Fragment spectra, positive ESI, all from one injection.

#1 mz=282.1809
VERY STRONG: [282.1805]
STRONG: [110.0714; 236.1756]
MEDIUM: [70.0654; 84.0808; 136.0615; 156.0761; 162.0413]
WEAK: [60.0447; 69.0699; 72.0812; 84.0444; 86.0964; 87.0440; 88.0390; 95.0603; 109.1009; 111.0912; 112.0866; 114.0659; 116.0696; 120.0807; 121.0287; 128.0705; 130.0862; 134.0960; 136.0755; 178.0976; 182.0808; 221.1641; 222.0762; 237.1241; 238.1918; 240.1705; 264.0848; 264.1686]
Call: [M+H]+ of C14H23N3O3; a weak lead is 3-(1H-imidazol-5-yl)-2-(octanoylamino)propanoic acid, CCCCCCCC(=O)NC(Cc1cnc[nH]1)C(=O)O or something close to it. Likely class: Carboxylic acids and derivatives. This scan alone may not settle the call. Estimated probability 0.70. Retention 0.8 min.
Ranked candidates for C14H23N3O3 [M+H]+: 3-(1H-imidazol-5-yl)-2-(octanoylamino)propanoic acid, CCCCCCCC(=O)NC(Cc1cnc[nH]1)C(=O)O, p=0.32; His-C8:0, CCCCCCCC(=O)NC(Cc1ncc[nH]1)C(=O)O, p=0.24; other, p=0.44
Peaks: 282.1805: C14H24N3O3+ (precursor); 240.1705: C12H22N3O2+; 238.1918: C13H24N3O+; 237.1241: C12H17N2O3+; 236.1756: C13H22N3O+; 221.1641: C13H21N2O+; 182.0808: C9H12NO3+; 178.0976: C9H12N3O+; 156.0761: C6H10N3O2+; 136.0755: C8H10NO+; 134.0960: C9H12N+; 130.0862: C6H12NO2+; 128.0705: C6H10NO2+; 121.0287: C7H5O2+; 120.0807: C8H10N+; 114.0659: C4H8N3O+; 112.0866: C5H10N3+; 111.0912: C6H11N2+; 110.0714: C5H8N3+; 109.1009: C8H13+; 95.0603: C5H7N2+; 88.0390: C3H6NO2+; 87.0440: C4H7O2+; 86.0964: C5H12N+; 84.0808: C5H10N+; 84.0444: C4H6NO+; 72.0812: C4H10N+; 70.0654: C4H8N+; 69.0699: C5H9+; 60.0447: C2H6NO+

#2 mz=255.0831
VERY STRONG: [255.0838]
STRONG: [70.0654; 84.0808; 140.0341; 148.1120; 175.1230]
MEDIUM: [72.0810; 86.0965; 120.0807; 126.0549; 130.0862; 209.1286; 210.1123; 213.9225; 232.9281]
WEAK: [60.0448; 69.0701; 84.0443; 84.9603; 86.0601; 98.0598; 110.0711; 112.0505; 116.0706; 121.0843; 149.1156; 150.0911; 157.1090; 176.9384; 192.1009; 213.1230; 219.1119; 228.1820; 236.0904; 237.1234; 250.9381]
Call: Low-mass fragments fit 69.0701 C5H9+, 60.0448 C2H6NO+. Retention 0.8 min.

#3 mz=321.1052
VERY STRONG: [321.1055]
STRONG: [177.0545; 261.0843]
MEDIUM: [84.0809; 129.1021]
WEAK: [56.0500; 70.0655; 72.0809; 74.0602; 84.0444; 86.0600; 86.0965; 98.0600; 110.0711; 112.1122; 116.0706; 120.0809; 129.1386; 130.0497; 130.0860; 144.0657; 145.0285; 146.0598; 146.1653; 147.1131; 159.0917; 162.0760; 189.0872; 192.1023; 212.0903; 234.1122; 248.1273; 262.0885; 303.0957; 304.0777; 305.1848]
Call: Ion formula probably C13H18N2NaO6+. This ion alone may not settle the call. Estimated probability 0.82. Retention 0.9 min.
Peaks: 321.1055: C13H18N2NaO6+ (precursor); 304.0777: C13H15NNaO6+; 303.0957: C13H16N2NaO5+; 261.0843: C11H14N2NaO4+; 234.1122: C13H16NO3+; 192.1023: C11H14NO2+; 177.0545: C10H9O3+; 162.0760: C6H12NO4+; 159.0917: C10H11N2+; 146.0598: C9H8NO+; 145.0285: C9H5O2+; 144.0657: C6H10NO3+; 130.0860: C6H12NO2+; 130.0497: C5H8NO3+; 129.1021: C6H13N2O+; 120.0809: C8H10N+; 116.0706: C5H10NO2+; 86.0965: C5H12N+; 84.0809: C5H10N+; 72.0809: C4H10N+; 70.0655: C4H8N+

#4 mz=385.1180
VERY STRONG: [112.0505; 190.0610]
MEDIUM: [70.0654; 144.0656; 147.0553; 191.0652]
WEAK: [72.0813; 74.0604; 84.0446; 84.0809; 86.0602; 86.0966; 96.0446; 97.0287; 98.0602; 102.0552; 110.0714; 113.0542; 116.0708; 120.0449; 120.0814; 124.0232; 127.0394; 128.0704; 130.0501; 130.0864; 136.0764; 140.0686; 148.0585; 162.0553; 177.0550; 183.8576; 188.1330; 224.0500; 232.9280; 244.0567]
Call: [M+H]+ of C14H17N5O8; best candidate, uncertain: S-N6-succinyladenosine, O=C(O)CC(Nc1ncnc2c1ncn2C1OC(CO)C(O)C1O)C(=O)O. What was isolated is the M+1 isotope of that ion. Estimated probability 0.59. Retention 0.9 min.

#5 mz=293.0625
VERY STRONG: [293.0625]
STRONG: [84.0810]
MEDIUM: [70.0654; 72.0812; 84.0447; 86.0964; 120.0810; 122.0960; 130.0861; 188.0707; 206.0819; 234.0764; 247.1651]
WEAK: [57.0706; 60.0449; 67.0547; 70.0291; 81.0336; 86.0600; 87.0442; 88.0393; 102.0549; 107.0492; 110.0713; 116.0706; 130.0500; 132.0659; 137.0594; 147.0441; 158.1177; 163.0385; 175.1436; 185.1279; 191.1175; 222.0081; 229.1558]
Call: Low-mass fragments fit 132.0659 C5H10NO3+, 130.0500 C5H8NO3+, 116.0706 C5H10NO2+, 102.0549 C4H8NO2+, 88.0393 C3H6NO2+, 87.0442 C4H7O2+, 86.0964 C5H12N+, 86.0600 C4H8NO+, 84.0810 C5H10N+, 84.0447 C4H6NO+, 72.0812 C4H10N+, 70.0654 C4H8N+, 70.0291 C3H4NO+, 67.0547 C5H7+, 60.0449 C2H6NO+, 57.0706 C4H9+. Commonly read as 86.0964 (leucine or isoleucine immonium), 84.0810 (lysine or pipecolate immonium), 84.0447 (glutamate or glutamine fragment), though other structures fit. Retention 0.9 min.

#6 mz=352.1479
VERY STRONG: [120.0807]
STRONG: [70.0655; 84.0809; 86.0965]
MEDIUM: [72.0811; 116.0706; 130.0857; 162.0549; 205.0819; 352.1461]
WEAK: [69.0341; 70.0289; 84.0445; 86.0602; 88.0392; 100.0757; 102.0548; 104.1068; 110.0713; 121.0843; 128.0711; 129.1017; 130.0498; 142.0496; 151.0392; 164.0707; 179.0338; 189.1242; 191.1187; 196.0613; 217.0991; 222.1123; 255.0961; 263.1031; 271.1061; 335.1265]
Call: Ion C16H22N3O6+, likely [M+H]+ of C16H21N3O6; structure open. This scan alone may not settle the call. Estimated probability 0.86. Retention 0.9 min.
Peaks: 263.1031: C13H15N2O4+; 222.1123: C12H16NO3+; 205.0819: C7H13N2O5+; 196.0613: C9H10NO4+; 191.1187: C11H15N2O+; 189.1242: C8H17N2O3+; 179.0338: C9H7O4+; 164.0707: C9H10NO2+; 162.0549: C9H8NO2+; 151.0392: C8H7O3+; 142.0496: C6H8NO3+; 130.0857: C6H12NO2+; 130.0498: C5H8NO3+; 129.1017: C6H13N2O+; 128.0711: C6H10NO2+; 120.0807: C8H10N+; 116.0706: C5H10NO2+; 110.0713: C5H8N3+; 104.1068: C5H14NO+; 102.0548: C4H8NO2+; 100.0757: C5H10NO+; 88.0392: C3H6NO2+; 86.0965: C5H12N+; 86.0602: C4H8NO+; 84.0809: C5H10N+; 84.0445: C4H6NO+; 72.0811: C4H10N+; 70.0655: C4H8N+; 70.0289: C3H4NO+; 69.0341: C4H5O+

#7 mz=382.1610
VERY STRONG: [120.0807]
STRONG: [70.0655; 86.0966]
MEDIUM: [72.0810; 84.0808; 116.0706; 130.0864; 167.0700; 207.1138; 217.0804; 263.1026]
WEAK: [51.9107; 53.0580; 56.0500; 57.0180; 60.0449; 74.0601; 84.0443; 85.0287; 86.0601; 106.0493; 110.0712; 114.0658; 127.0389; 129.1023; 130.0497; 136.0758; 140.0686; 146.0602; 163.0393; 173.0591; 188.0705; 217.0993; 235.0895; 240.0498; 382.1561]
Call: [M+H]+ of C17H23N3O7; a weak lead is Phe-Asp-Thr, CC(O)C(NC(=O)C(CC(=O)O)NC(=O)C(N)Cc1ccccc1)C(=O)O or something close to it. Estimated probability 0.51. Retention 0.9 min.
Ranked candidates for C17H23N3O7 [M+H]+: Phe-Asp-Thr, CC(O)C(NC(=O)C(CC(=O)O)NC(=O)C(N)Cc1ccccc1)C(=O)O, p=0.41; Phe-Ser-Glu, NC(Cc1ccccc1)C(=O)NC(CO)C(=O)NC(CCC(=O)O)C(=O)O, p=0.05; Ser-Phe-Glu, NC(CO)C(=O)NC(Cc1ccccc1)C(=O)NC(CCC(=O)O)C(=O)O, p=0.03; other, p=0.51
Peaks: 263.1026: C13H15N2O4+; 240.0498: C10H10NO6+; 207.1138: C11H15N2O2+; 188.0705: C11H10NO2+; 173.0591: C11H9O2+; 167.0700: C9H11O3+; 163.0393: C9H7O3+; 146.0602: C9H8NO+; 136.0758: C8H10NO+; 130.0864: C6H12NO2+; 130.0497: C5H8NO3+; 129.1023: C6H13N2O+; 127.0389: C6H7O3+; 120.0807: C8H10N+; 116.0706: C5H10NO2+; 114.0658: C4H8N3O+; 110.0712: C5H8N3+; 106.0493: C3H8NO3+; 86.0966: C5H12N+; 86.0601: C4H8NO+; 85.0287: C4H5O2+; 84.0808: C5H10N+; 84.0443: C4H6NO+; 74.0601: C3H8NO+; 72.0810: C4H10N+; 70.0655: C4H8N+; 60.0449: C2H6NO+; 56.0500: C3H6N+

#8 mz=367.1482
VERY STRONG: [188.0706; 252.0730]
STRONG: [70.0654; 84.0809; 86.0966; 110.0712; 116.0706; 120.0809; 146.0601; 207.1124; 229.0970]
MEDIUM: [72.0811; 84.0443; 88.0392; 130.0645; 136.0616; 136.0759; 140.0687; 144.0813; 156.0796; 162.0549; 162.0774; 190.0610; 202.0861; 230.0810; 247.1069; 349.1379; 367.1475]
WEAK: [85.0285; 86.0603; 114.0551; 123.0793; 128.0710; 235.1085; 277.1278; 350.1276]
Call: Ion C17H23N2O7+, likely [M+H]+ of C17H22N2O7; structure open. This scan alone may not settle the call. Estimated probability 0.85. Retention 0.9 min.
Peaks: 367.1475: C17H23N2O7+ (precursor); 349.1379: C17H21N2O6+; 252.0730: C11H12N2O5+•; 247.1069: C13H15N2O3+; 235.1085: C12H15N2O3+; 230.0810: C13H12NO3+; 229.0970: C13H13N2O2+; 207.1124: C11H15N2O2+; 202.0861: C12H12NO2+; 188.0706: C11H10NO2+; 162.0549: C9H8NO2+; 146.0601: C9H8NO+; 144.0813: C10H10N+; 136.0759: C8H10NO+; 130.0645: C9H8N+; 128.0710: C6H10NO2+; 120.0809: C8H10N+; 116.0706: C5H10NO2+; 114.0551: C5H8NO2+; 88.0392: C3H6NO2+; 86.0966: C5H12N+; 86.0603: C4H8NO+; 85.0285: C4H5O2+; 84.0809: C5H10N+; 84.0443: C4H6NO+; 72.0811: C4H10N+; 70.0654: C4H8N+

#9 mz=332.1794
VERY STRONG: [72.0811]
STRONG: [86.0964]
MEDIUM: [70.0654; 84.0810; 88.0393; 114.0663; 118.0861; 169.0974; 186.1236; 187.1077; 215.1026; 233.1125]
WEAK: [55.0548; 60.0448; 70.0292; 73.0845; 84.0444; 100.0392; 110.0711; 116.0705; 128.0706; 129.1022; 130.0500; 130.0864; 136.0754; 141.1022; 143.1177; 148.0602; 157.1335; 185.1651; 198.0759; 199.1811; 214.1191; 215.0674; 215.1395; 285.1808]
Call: [M+H]+ of C14H25N3O6; a weak lead is Val-Asp-Val, CC(C)C(N)C(=O)NC(CC(=O)O)C(=O)NC(C(=O)O)C(C)C or something close to it. Estimated probability 0.59. Retention 0.9 min.
Ranked candidates for C14H25N3O6 [M+H]+: Val-Asp-Val, CC(C)C(N)C(=O)NC(CC(=O)O)C(=O)NC(C(=O)O)C(C)C, p=0.59; other, p=0.41
Peaks: 233.1125: C9H17N2O5+; 215.1395: C10H19N2O3+; 215.1026: C9H15N2O4+; 187.1077: C8H15N2O3+; 186.1236: C8H16N3O2+; 185.1651: C10H21N2O+; 169.0974: C8H13N2O2+; 118.0861: C5H12NO2+; 114.0663: C4H8N3O+; 100.0392: C4H6NO2+; 88.0393: C3H6NO2+; 86.0964: C5H12N+; 84.0810: C5H10N+; 84.0444: C4H6NO+; 72.0811: C4H10N+; 70.0654: C4H8N+; 55.0548: C4H7+

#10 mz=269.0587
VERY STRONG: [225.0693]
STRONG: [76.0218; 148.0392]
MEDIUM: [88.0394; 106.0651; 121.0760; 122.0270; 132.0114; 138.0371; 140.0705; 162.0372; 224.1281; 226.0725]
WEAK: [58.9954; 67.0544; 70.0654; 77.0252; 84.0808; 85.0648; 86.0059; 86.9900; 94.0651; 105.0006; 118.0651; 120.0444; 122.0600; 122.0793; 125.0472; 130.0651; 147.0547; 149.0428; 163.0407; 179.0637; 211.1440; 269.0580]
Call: Ion C11H13N2O4S+, likely [M+H]+ of C11H12N2O4S; structure open. Likely class: Carboxylic acids and derivatives. Estimated probability 0.90. Retention 0.9 min.
Peaks: 269.0580: C11H13N2O4S+ (precursor); 225.0693: C10H13N2O2S+; 162.0372: C9H8NS+; 148.0392: C8H6NO2+; 140.0705: C7H10NO2+; 138.0371: C7H8NS+; 132.0114: C4H6NO2S+; 130.0651: C9H8N+; 122.0600: C7H8NO+; 122.0270: C3H8NO2S+; 121.0760: C7H9N2+; 106.0651: C7H8N+; 94.0651: C6H8N+; 88.0394: C3H6NO2+; 85.0648: C5H9O+; 76.0218: C2H6NS+; 58.9954: C2H3S+

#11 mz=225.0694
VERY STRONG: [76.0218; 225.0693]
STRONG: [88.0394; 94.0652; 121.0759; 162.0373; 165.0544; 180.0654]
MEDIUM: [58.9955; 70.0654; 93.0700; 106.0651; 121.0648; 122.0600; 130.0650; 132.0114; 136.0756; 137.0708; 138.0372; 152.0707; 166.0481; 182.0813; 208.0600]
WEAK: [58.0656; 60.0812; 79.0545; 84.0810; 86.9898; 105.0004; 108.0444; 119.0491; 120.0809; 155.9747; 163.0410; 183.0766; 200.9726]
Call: Ion C10H13N2O2S+, likely [M+H]+ of C10H12N2O2S; structure open. Estimated probability 0.77. Retention 0.9 min.
Ranked candidates for C10H12N2O2S [M+H]+: Nc1ccccc1C1NC(C(=O)O)CS1 (in silico), p=0.12; other, p=0.88
Peaks: 225.0693: C10H13N2O2S+ (precursor); 162.0373: C9H8NS+; 152.0707: C8H10NO2+; 138.0372: C7H8NS+; 137.0708: C7H9N2O+; 136.0756: C8H10NO+; 132.0114: C4H6NO2S+; 130.0650: C9H8N+; 122.0600: C7H8NO+; 121.0759: C7H9N2+; 121.0648: C8H9O+; 120.0809: C8H10N+; 119.0491: C8H7O+; 108.0444: C6H6NO+; 106.0651: C7H8N+; 105.0004: C3H5O2S+; 94.0652: C6H8N+; 93.0700: C7H9+; 88.0394: C3H6NO2+; 86.9898: C3H3OS+; 84.0810: C5H10N+; 79.0545: C6H7+; 76.0218: C2H6NS+; 70.0654: C4H8N+; 58.9955: C2H3S+; 58.0656: C3H8N+

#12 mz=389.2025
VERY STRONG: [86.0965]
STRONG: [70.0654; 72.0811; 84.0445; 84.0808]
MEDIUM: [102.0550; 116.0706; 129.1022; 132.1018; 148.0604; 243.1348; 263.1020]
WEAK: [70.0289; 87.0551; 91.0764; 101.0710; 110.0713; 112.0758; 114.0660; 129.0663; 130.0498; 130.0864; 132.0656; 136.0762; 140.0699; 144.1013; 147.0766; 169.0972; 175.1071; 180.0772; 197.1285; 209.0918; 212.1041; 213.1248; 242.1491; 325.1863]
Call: Ion C16H29N4O7+, likely [M+H]+ of C16H28N4O7; structure open. This scan alone may not settle the call. Estimated probability 0.92. Retention 0.9 min.
Peaks: 325.1863: C15H25N4O4+; 263.1020: C13H15N2O4+; 243.1348: C11H19N2O4+; 242.1491: C11H20N3O3+; 209.0918: C10H13N2O3+; 197.1285: C10H17N2O2+; 180.0772: C8H10N3O2+; 175.1071: C7H15N2O3+; 169.0972: C8H13N2O2+; 148.0604: C5H10NO4+; 147.0766: C5H11N2O3+; 144.1013: C7H14NO2+; 140.0699: C7H10NO2+; 136.0762: C8H10NO+; 132.1018: C6H14NO2+; 132.0656: C5H10NO3+; 130.0864: C6H12NO2+; 130.0498: C5H8NO3+; 129.1022: C6H13N2O+; 129.0663: C5H9N2O2+; 116.0706: C5H10NO2+; 114.0660: C4H8N3O+; 112.0758: C6H10NO+; 110.0713: C5H8N3+; 102.0550: C4H8NO2+; 101.0710: C4H9N2O+; 87.0551: C3H7N2O+; 86.0965: C5H12N+; 84.0808: C5H10N+; 84.0445: C4H6NO+; 72.0811: C4H10N+; 70.0654: C4H8N+; 70.0289: C3H4NO+

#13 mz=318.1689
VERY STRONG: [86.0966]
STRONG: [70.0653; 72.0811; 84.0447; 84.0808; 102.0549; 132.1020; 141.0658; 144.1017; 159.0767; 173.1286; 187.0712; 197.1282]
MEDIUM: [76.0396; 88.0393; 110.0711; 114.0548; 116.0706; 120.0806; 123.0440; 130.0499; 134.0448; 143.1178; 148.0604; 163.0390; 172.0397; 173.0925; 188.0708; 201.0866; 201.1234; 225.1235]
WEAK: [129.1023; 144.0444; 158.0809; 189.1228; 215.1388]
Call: Low-mass fragments fit 141.0658 C6H9N2O2+, 130.0499 C5H8NO3+, 120.0806 C8H10N+, 116.0706 C5H10NO2+, 114.0548 C5H8NO2+, 110.0711 C5H8N3+, 102.0549 C4H8NO2+, 88.0393 C3H6NO2+, 86.0966 C5H12N+, 84.0808 C5H10N+, 84.0447 C4H6NO+, 76.0396 C2H6NO2+, 72.0811 C4H10N+, 70.0653 C4H8N+. Commonly read as 120.0806 (phenylalanine immonium), 86.0966 (leucine or isoleucine immonium), 84.0808 (lysine or pipecolate immonium), though other structures fit. Retention 0.9 min.

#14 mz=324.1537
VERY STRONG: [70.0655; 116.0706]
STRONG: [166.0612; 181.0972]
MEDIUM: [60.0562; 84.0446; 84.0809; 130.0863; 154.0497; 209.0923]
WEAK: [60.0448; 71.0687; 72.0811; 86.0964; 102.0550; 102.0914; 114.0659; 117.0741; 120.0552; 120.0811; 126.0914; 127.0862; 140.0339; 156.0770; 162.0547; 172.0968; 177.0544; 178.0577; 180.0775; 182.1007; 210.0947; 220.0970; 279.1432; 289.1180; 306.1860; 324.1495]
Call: Ion C15H22N3O5+, likely [M+H]+ of C15H21N3O5; structure open. Estimated probability 0.77. Retention 0.9 min.
Ranked candidates for C15H21N3O5 [M+H]+: O=C1CCC(C(=O)N2CCCC2C(=O)N2CCCC2C(=O)O)N1 (in silico), p=0.17; other, p=0.83
Peaks: 209.0923: C10H13N2O3+; 181.0972: C9H13N2O2+; 172.0968: C8H14NO3+; 166.0612: C7H8N3O2+; 154.0497: C7H8NO3+; 140.0339: C6H6NO3+; 130.0863: C6H12NO2+; 126.0914: C7H12NO+; 120.0811: C8H10N+; 116.0706: C5H10NO2+; 86.0964: C5H12N+; 84.0809: C5H10N+; 84.0446: C4H6NO+; 72.0811: C4H10N+; 70.0655: C4H8N+

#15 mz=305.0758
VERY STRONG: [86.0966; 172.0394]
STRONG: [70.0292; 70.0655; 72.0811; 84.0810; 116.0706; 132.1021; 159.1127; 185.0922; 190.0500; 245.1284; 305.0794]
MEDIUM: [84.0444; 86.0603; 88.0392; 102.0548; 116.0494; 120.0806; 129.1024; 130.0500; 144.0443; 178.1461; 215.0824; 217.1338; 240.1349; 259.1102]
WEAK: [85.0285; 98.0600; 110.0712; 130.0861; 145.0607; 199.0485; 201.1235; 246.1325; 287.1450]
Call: Low-mass fragments fit 145.0607 C5H9N2O3+, 130.0500 C5H8NO3+, 120.0806 C8H10N+, 116.0706 C5H10NO2+, 116.0494 C8H6N+, 110.0712 C5H8N3+, 102.0548 C4H8NO2+, 88.0392 C3H6NO2+, 86.0966 C5H12N+, 86.0603 C4H8NO+, 85.0285 C4H5O2+, 84.0810 C5H10N+, 84.0444 C4H6NO+, 72.0811 C4H10N+, 70.0655 C4H8N+, 70.0292 C3H4NO+. Commonly read as 86.0966 (leucine or isoleucine immonium), 84.0810 (lysine or pipecolate immonium), 70.0655 (proline immonium), though other structures fit. Retention 0.9 min.

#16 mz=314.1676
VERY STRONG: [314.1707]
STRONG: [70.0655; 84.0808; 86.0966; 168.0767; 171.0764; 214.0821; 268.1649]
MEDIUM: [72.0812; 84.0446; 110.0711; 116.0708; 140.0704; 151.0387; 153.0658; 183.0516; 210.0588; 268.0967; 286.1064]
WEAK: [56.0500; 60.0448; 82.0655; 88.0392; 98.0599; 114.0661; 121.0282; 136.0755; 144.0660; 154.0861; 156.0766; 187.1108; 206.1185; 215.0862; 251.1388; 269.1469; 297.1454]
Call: Neutral losses: CH3NO to 269.1469. Low-mass fragments fit 144.0660 C6H10NO3+, 116.0708 C5H10NO2+, 110.0711 C5H8N3+, 88.0392 C3H6NO2+, 86.0966 C5H12N+, 84.0808 C5H10N+, 84.0446 C4H6NO+, 82.0655 C5H8N+, 72.0812 C4H10N+, 70.0655 C4H8N+, 60.0448 C2H6NO+, 56.0500 C3H6N+. Commonly read as 110.0711 (histidine immonium), 86.0966 (leucine or isoleucine immonium), 84.0808 (lysine or pipecolate immonium), though other structures fit. Retention 0.9 min.

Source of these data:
Organism: Mus musculus
Acquired on: Q Exactive
Study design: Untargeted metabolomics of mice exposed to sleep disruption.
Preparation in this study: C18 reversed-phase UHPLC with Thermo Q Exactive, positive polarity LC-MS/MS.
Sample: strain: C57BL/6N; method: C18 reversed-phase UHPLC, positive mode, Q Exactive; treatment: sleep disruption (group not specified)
Study: ONR MouseStudy
Accession: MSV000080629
